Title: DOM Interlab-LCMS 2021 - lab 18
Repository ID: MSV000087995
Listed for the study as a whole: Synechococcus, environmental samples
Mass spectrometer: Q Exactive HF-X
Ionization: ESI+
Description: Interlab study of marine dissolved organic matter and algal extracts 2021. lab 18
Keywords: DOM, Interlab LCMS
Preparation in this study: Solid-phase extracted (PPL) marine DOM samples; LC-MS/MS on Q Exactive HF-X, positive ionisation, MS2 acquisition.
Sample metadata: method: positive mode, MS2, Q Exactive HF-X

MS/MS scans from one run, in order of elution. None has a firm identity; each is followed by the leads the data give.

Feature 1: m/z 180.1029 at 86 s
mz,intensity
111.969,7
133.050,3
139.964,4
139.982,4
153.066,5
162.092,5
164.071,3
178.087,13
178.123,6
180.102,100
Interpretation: Assigned ions: 164.071 C9H10NO2+, 162.092 C10H12NO+. Ion C10H14NO2+, likely [M+H]+ of C10H13NO2; structure open.

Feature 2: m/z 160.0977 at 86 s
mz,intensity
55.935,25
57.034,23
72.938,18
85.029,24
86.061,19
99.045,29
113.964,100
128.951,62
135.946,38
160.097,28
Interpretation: Tentative composition C7H14NO3+. A better scan would help confirm this. Some main peaks are unassigned, so the spectrum may be mixed.

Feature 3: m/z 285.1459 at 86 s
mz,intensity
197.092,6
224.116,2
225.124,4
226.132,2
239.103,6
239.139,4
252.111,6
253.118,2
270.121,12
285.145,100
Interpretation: Assigned ions: 239.103 C11H15N2O4+, 225.124 C11H17N2O3+, 197.092 C9H13N2O3+. Likely Palythene, CC=CNC1=C(OC)C(=NCC(=O)O)CC(O)(CO)C1 (C13H20N2O5, [M+H]+). Likely class: Carboxylic acids and derivatives.
Possible structures for C13H20N2O5 [M+H]+ (probability): Palythene, CC=CNC1=C(OC)C(=NCC(=O)O)CC(O)(CO)C1 (0.72) | not listed (0.28)

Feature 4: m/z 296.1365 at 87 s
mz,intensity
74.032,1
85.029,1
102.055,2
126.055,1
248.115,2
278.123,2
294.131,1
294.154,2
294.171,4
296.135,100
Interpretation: Tentative composition C12H18N5O4+. The call may need more than this one scan.
Possible structures for C12H17N5O4 [M+H]+ (probability): N6,N6-Dimethyladenosine, CN(C)c1ncnc2c1ncn2C1OC(CO)C(O)C1O (0.27) | not listed (0.73)

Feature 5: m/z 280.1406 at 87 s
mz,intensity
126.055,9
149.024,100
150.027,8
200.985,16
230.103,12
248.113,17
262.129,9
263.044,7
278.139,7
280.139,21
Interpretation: Tentative composition C11H22NO7+. A better scan would help confirm this.

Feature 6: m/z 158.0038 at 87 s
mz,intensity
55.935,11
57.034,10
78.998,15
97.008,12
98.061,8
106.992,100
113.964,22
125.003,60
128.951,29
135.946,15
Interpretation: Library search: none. Formula: undetermined.

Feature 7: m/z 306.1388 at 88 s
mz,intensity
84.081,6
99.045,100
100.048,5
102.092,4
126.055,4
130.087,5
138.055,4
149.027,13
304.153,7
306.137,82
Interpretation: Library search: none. Ranked ion formulas (unconfirmed): C13H24NO5S+, score 0.50. By mass alone: 99.045 C5H7O2+, 84.081 C5H10N+.

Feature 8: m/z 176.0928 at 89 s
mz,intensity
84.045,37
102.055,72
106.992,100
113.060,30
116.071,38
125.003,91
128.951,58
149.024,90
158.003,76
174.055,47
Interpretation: Ion C7H14NO4+, likely [M+H]+ of C7H13NO4; structure open. Some main peaks are unassigned, so the spectrum may be mixed.

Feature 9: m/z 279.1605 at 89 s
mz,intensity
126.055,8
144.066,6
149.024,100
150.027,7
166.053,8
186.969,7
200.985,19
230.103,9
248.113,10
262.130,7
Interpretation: Ion C16H23O4+, likely [M+H]+ of C16H22O4; structure open. Likely class: Benzene and substituted derivatives.
Possible structures for C16H22O4 [M+H]+ (probability): Dibutyl phthalate, CCCCOC(=O)c1ccccc1C(=O)OCCCC (0.09) | Diisobutyl phthalate, CC(C)COC(=O)c1ccccc1C(=O)OCC(C)C (0.05) | not listed (0.86)

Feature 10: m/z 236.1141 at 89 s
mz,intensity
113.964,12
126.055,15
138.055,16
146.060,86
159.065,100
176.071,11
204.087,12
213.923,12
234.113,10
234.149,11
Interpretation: Fragments: 159.065 C7H11O4+, 146.060 C9H8NO+, 138.055 C7H8NO2+, 126.055 C6H8NO2+. Tentative composition C9H18NO6+.
Possible structures for C9H14O6 [M+NH4]+ (probability): triacetin, CC(=O)OCC(COC(C)=O)OC(C)=O (0.24) | not listed (0.76)

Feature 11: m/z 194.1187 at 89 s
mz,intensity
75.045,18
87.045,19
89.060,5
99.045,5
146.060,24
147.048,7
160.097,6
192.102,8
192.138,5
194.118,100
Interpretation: Peaks explained: 146.060 C9H8NO+, 99.045 C5H7O2+, 87.045 C4H7O2+, 75.045 C3H7O2+. Ion C11H16NO2+, likely [M+H]+ of C11H15NO2; structure open.

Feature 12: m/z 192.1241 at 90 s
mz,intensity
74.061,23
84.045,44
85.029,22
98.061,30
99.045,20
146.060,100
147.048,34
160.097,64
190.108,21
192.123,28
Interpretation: Main product ions: 160.097 C7H14NO3+, 99.045 C5H7O2+, 98.061 C5H8NO+, 85.029 C4H5O2+, 84.045 C4H6NO+, 74.061 C3H8NO+. Tentative composition C8H18NO4+.

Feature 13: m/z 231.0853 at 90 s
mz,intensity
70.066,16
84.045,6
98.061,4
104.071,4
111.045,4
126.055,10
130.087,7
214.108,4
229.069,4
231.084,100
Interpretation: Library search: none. Formula: undetermined. By mass alone: 111.045 C6H7O2+, 98.061 C5H8NO+, 84.045 C4H6NO+, 70.066 C4H8N+.

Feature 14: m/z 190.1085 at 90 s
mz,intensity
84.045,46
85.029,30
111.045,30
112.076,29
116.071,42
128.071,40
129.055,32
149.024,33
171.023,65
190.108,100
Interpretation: Fragment formulas: 129.055 C6H9O3+, 128.071 C6H10NO2+, 116.071 C5H10NO2+, 84.045 C4H6NO+. Ion formula C8H16NO4+; adduct and structure open.

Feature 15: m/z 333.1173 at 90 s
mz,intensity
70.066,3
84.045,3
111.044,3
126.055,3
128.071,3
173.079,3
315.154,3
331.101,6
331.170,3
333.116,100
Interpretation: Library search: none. Formula: undetermined. By mass alone: 111.044 C6H7O2+, 84.045 C4H6NO+, 70.066 C4H8N+.

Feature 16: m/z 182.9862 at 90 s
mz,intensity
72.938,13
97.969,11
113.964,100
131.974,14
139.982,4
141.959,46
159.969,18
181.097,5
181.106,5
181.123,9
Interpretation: Reads as inorganic or metal-containing ion.

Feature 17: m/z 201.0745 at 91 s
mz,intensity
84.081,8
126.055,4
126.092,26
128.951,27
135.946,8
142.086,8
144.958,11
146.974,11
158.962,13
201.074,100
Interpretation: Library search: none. Formula: undetermined.

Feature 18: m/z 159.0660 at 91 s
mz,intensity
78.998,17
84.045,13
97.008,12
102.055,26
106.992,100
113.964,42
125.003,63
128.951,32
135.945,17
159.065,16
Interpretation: Tentative composition C7H11O4+. Another ion of the same compound would help confirm this. Some main peaks are unassigned, so the spectrum may be mixed.

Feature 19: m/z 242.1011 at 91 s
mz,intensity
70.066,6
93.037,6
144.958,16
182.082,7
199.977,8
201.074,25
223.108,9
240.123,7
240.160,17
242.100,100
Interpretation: Ion formula C9H17NNaO5+; adduct and structure open. Another ion of the same compound would help confirm this.

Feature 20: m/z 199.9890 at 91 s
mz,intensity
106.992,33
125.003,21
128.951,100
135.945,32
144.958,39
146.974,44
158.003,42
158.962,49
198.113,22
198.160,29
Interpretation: Reads as iron adduct ion (FeC5H8N2O3+). A better scan would help confirm this.

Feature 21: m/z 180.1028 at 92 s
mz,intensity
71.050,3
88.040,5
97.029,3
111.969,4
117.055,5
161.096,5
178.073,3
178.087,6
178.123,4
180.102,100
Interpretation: Fragment formulas: 97.029 C5H5O2+, 88.040 C3H6NO2+, 71.050 C4H7O+. Ion C10H14NO2+, likely [M+H]+ of C10H13NO2; structure open.

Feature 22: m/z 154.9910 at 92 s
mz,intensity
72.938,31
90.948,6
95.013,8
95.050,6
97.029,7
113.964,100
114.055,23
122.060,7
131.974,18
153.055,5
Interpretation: Reads as iron adduct ion (FeC4H7N2O+).

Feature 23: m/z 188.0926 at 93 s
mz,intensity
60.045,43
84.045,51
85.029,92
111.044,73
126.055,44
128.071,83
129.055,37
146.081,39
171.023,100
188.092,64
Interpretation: Fragment formulas: 128.071 C6H10NO2+, 126.055 C6H8NO2+, 111.044 C6H7O2+, 85.029 C4H5O2+, 84.045 C4H6NO+, 60.045 C2H6NO+. Ion formula C8H14NO4+; adduct and structure open. May be an in-source fragment.

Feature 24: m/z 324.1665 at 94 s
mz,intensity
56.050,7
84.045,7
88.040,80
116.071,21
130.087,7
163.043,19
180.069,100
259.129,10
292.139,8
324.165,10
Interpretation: Main product ions: 292.139 C12H22NO7+, 130.087 C6H12NO2+, 116.071 C5H10NO2+, 88.040 C3H6NO2+, 84.045 C4H6NO+, 56.050 C3H6N+. Ion C13H26NO8+, likely [M+H]+ of C13H25NO8; structure open.

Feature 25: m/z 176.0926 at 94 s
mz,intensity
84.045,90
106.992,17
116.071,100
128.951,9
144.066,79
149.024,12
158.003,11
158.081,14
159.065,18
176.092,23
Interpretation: Peaks explained: 159.065 C7H11O4+, 158.081 C7H12NO3+, 144.066 C6H10NO3+, 116.071 C5H10NO2+, 84.045 C4H6NO+. Tentatively dimethyl 2-aminopentanedioate, COC(=O)CCC(N)C(=O)OC (C7H13NO4, [M+H]+). Likely class: Carboxylic acids and derivatives.
Possible structures for C7H13NO4 [M+H]+ (probability): dimethyl 2-aminopentanedioate, COC(=O)CCC(N)C(=O)OC (0.55) | not listed (0.45)

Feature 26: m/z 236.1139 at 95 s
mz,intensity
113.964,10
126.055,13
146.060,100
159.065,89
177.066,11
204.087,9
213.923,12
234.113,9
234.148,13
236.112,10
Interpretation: Tentative composition C9H18NO6+.
Possible structures for C9H14O6 [M+NH4]+ (probability): triacetin, CC(=O)OCC(COC(C)=O)OC(C)=O (0.30) | dimethyl 3-acetyloxypentanedioate, COC(=O)CC(CC(=O)OC)OC(C)=O (0.03) | not listed (0.67)

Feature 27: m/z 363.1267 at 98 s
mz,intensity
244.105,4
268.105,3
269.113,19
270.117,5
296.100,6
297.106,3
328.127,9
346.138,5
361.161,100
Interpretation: Tentative composition C13H24NaO10+. Another ion of the same compound would help confirm this. Some main peaks are unassigned, so the spectrum may be mixed.

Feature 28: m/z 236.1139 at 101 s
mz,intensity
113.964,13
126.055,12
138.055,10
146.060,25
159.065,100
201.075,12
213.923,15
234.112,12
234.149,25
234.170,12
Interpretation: Main product ions: 201.075 C9H13O5+, 159.065 C7H11O4+. Tentative composition C9H18NO6+.

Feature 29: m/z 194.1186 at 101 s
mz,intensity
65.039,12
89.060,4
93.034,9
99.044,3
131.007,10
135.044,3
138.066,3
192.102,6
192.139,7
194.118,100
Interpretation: Peaks explained: 135.044 C8H7O2+, 99.044 C5H7O2+, 93.034 C6H5O+, 65.039 C5H5+. Ion C11H16NO2+, likely [M+H]+ of C11H15NO2; structure open.

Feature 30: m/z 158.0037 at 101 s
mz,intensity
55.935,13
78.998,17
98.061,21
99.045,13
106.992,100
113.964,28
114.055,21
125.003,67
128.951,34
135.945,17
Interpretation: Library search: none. Formula: undetermined.
